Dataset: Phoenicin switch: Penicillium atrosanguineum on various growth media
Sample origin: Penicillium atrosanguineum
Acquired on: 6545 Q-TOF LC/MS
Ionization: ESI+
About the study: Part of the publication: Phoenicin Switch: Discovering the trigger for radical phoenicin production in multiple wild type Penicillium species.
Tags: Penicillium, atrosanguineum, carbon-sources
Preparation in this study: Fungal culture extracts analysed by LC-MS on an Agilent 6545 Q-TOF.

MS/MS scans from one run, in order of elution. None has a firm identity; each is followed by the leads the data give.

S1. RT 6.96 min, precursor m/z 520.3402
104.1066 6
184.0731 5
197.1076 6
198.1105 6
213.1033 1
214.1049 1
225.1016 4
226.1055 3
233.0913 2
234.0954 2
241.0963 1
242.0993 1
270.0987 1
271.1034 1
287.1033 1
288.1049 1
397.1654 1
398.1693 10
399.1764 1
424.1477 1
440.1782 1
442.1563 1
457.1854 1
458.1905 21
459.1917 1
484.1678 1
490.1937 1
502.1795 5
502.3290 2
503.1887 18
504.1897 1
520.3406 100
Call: Composition C26H51NO7P+; not identified further. This scan alone may not settle the call.

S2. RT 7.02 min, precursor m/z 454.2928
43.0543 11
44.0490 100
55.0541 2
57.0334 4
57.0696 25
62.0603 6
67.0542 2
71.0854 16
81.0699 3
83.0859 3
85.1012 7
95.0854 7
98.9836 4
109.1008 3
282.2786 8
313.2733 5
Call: A weak lead: LPE 16:0, C21H44NO7P, [M+H]+.
Assigned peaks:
  313.2733 C19H37O3+
  282.2786 C18H36NO+
  95.0854 C7H11+
  85.1012 C6H13+
  71.0854 C5H11+
  62.0603 C2H8NO+
  57.0696 C4H9+
  44.0490 C2H6N+
  43.0543 C3H7+

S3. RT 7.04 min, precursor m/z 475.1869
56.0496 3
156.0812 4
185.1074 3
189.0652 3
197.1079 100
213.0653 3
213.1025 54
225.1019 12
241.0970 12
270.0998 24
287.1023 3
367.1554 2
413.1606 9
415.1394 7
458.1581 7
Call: Formula candidates: C22H32N2NaO6S+ (83% of fragment height). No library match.

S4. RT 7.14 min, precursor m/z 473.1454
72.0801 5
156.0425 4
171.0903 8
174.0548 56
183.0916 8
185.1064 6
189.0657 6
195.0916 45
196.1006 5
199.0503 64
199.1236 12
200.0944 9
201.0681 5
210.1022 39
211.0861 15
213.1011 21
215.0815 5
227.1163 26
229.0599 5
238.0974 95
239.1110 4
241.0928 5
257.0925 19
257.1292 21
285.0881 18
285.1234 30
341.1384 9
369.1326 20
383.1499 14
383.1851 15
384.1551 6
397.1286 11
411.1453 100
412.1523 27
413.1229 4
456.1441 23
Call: Ion C25H21N4O6+, likely [M+H]+ of C25H20N4O6; structure open.
Assigned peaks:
  413.1229 C23H17N4O4+
  412.1523 C24H20N4O3+•
  411.1453 C24H19N4O3+
  397.1286 C23H17N4O3+
  383.1499 C23H19N4O2+
  257.0925 C14H13N2O3+
  241.0928 C9H13N4O4+
  238.0974 C14H12N3O+
  229.0599 C12H9N2O3+
  215.0815 C12H11N2O2+
  211.0861 C13H11N2O+
  210.1022 C13H12N3+
  199.1236 C13H15N2+
  199.0503 C11H7N2O2+
  195.0916 C13H11N2+
  189.0657 C10H9N2O2+
  185.1064 C12H13N2+
  183.0916 C12H11N2+
  174.0548 C10H8NO2+
  72.0801 C4H10N+

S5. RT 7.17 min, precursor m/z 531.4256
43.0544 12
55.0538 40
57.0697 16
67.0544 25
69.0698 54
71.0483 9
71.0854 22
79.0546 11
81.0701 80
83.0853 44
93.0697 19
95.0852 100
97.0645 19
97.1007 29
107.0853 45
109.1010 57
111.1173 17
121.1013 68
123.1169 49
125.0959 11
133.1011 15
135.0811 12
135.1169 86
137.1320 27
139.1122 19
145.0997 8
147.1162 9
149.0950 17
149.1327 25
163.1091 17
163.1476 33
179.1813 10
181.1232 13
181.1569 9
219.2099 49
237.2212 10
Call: Best ion formula, uncertain: C30H59O7+. This scan alone may not settle the call.
Assigned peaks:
  237.2212 C16H29O+
  219.2099 C16H27+
  163.1476 C12H19+
  149.1327 C11H17+
  149.0950 C10H13O+
  147.1162 C11H15+
  139.1122 C9H15O+
  137.1320 C10H17+
  135.1169 C10H15+
  135.0811 C9H11O+
  133.1011 C10H13+
  125.0959 C8H13O+
  123.1169 C9H15+
  121.1013 C9H13+
  111.1173 C8H15+
  109.1010 C8H13+
  107.0853 C8H11+
  97.1007 C7H13+
  97.0645 C6H9O+
  95.0852 C7H11+
  93.0697 C7H9+
  83.0853 C6H11+
  81.0701 C6H9+
  79.0546 C6H7+
  71.0854 C5H11+
  71.0483 C4H7O+
  69.0698 C5H9+
  67.0544 C5H7+
  57.0697 C4H9+
  55.0538 C4H7+
  43.0544 C3H7+

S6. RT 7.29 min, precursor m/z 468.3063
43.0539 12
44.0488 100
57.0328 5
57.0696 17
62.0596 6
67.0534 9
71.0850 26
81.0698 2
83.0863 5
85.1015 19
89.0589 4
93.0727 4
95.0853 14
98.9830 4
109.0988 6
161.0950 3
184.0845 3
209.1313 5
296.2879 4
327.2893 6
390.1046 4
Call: Composition C22H47NO7P+; not identified further. This scan alone may not settle the call.
Assigned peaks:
  327.2893 C20H39O3+
  95.0853 C7H11+
  89.0589 C4H9O2+
  85.1015 C6H13+
  83.0863 C6H11+
  71.0850 C5H11+
  67.0534 C5H7+
  62.0596 C2H8NO+
  57.0696 C4H9+
  57.0328 C3H5O+
  44.0488 C2H6N+
  43.0539 C3H7+

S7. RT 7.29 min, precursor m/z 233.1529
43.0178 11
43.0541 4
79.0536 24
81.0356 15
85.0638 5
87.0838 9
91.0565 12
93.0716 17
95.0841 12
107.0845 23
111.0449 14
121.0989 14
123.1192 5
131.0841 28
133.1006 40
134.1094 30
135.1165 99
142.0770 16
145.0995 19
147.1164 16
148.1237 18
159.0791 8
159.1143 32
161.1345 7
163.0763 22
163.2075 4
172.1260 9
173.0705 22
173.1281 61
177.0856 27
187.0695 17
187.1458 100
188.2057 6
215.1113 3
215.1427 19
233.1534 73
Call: Best ion formula, uncertain: C15H21O2+.

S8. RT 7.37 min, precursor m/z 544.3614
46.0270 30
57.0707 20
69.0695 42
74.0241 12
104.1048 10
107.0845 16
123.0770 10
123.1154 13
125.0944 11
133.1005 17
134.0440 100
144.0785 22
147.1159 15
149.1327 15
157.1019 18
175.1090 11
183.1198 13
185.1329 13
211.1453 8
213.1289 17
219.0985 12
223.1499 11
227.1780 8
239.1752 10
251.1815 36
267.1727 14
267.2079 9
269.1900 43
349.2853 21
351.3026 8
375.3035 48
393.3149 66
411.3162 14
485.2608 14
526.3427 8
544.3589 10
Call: Best ion formula, uncertain: C32H50NO6+. This scan alone may not settle the call.
Assigned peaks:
  544.3589 C32H50NO6+ (precursor)
  393.3149 C28H41O+
  375.3035 C28H39+
  269.1900 C19H25O+
  185.1329 C14H17+
  157.1019 C12H13+
  149.1327 C11H17+
  147.1159 C11H15+
  134.0440 C4H8NO4+
  133.1005 C10H13+
  107.0845 C8H11+
  74.0241 C2H4NO2+
  69.0695 C5H9+
  57.0707 C4H9+

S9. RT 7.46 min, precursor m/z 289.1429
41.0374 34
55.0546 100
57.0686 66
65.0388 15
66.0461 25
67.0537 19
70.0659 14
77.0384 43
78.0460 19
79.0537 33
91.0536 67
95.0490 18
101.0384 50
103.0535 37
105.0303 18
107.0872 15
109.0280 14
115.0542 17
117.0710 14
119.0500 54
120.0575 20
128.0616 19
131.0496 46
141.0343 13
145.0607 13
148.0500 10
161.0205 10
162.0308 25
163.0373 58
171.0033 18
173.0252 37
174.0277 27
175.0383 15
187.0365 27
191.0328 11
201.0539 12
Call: Small ions: 115.0542 C9H7+, 109.0280 C6H5O2+, 101.0384 C8H5+, 95.0490 C6H7O+, 79.0537 C6H7+, 77.0384 C6H5+, 67.0537 C5H7+, 65.0388 C5H5+, 55.0546 C4H7+. No confident formula. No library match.

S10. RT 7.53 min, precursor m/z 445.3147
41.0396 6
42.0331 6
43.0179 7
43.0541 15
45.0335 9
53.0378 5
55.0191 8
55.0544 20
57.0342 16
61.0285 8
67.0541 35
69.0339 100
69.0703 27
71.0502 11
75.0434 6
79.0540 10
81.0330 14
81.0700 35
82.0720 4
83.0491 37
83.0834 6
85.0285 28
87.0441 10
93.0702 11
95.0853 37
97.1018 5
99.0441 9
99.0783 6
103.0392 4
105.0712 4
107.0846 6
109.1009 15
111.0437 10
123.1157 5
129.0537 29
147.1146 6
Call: A weak lead: FA 18:2 ester of mannitol, C24H44O7, [M+H]+.
Assigned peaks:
  129.0537 C6H9O3+
  111.0437 C6H7O2+
  109.1009 C8H13+
  107.0846 C8H11+
  103.0392 C4H7O3+
  99.0441 C5H7O2+
  97.1018 C7H13+
  95.0853 C7H11+
  93.0702 C7H9+
  87.0441 C4H7O2+
  85.0285 C4H5O2+
  83.0491 C5H7O+
  81.0700 C6H9+
  81.0330 C5H5O+
  79.0540 C6H7+
  75.0434 C3H7O2+
  69.0703 C5H9+
  69.0339 C4H5O+
  67.0541 C5H7+
  61.0285 C2H5O2+
  57.0342 C3H5O+
  55.0544 C4H7+
  53.0378 C4H5+
  45.0335 C2H5O+
  43.0541 C3H7+
  43.0179 C2H3O+

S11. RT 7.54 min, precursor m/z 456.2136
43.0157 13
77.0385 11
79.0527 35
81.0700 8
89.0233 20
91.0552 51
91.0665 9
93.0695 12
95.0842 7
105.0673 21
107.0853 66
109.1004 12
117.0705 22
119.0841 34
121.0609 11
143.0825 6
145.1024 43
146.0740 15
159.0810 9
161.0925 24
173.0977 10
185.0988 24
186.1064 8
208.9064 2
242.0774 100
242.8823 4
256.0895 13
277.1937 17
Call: Composition C27H31NNaO4+; not identified further. Another ion of the same compound would help confirm this.

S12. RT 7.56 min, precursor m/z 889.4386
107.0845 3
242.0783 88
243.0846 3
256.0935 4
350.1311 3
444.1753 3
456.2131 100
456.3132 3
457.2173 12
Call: [2M+Na]+ of C27H31NO4; best candidate, uncertain: fusaridione A, CC=C(C)C=C(C)C=CC=C(C)C=CC(=O)C1(C)C(=O)NC(Cc2ccc(O)cc2)C1=O. Another ion of the same compound would help confirm this.
Assigned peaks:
  456.2131 C27H31NNaO4+
  256.0935 C13H15NNaO3+
  242.0783 C12H13NNaO3+

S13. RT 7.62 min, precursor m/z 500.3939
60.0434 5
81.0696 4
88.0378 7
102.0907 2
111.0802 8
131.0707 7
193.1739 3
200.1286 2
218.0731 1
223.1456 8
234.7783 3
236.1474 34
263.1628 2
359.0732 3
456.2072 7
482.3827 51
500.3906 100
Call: Mass differences fit H2O to 482.3827. Small ions: 131.0707 C6H11O3+, 111.0802 C7H11O+, 81.0696 C6H9+. No confident formula. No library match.

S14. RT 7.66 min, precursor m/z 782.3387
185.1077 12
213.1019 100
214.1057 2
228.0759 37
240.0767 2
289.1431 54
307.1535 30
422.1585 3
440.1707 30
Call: Best ion formula, uncertain: C42H48N5O10+.
Assigned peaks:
  307.1535 C17H23O5+
  289.1431 C17H21O4+
  228.0759 C12H10N3O2+
  213.1019 C13H13N2O+
  185.1077 C12H13N2+

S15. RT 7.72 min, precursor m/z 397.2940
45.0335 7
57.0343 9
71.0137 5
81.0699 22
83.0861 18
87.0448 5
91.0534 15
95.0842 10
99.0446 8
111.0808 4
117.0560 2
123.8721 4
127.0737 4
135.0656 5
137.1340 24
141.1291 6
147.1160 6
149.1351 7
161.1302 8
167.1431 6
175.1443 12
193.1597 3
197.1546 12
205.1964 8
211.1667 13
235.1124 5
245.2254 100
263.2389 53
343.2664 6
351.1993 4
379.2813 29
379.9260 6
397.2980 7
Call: Best ion formula, uncertain: C23H41O5+.
Assigned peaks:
  397.2980 C23H41O5+ (precursor)
  245.2254 C18H29+
  167.1431 C11H19O+
  147.1160 C11H15+
  135.0656 C5H11O4+
  99.0446 C5H7O2+
  91.0534 C7H7+
  87.0448 C4H7O2+
  83.0861 C6H11+
  81.0699 C6H9+
  57.0343 C3H5O+
  45.0335 C2H5O+

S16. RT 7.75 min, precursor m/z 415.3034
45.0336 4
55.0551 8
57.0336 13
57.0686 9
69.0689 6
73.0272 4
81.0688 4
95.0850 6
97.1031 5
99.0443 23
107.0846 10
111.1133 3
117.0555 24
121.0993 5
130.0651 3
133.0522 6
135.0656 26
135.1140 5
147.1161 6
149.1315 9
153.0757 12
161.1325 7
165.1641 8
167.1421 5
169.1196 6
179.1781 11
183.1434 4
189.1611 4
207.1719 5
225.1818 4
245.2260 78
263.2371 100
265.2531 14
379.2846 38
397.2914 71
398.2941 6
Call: A weak lead: FA 18:2 ester of xylitol, C23H42O6, [M+H]+.
Assigned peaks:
  379.2846 C23H39O4+
  265.2531 C18H33O+
  263.2371 C18H31O+
  167.1421 C11H19O+
  165.1641 C12H21+
  161.1325 C12H17+
  153.0757 C5H13O5+
  149.1315 C11H17+
  147.1161 C11H15+
  135.0656 C5H11O4+
  117.0555 C5H9O3+
  107.0846 C8H11+
  99.0443 C5H7O2+
  95.0850 C7H11+
  69.0689 C5H9+
  57.0336 C3H5O+
  55.0551 C4H7+
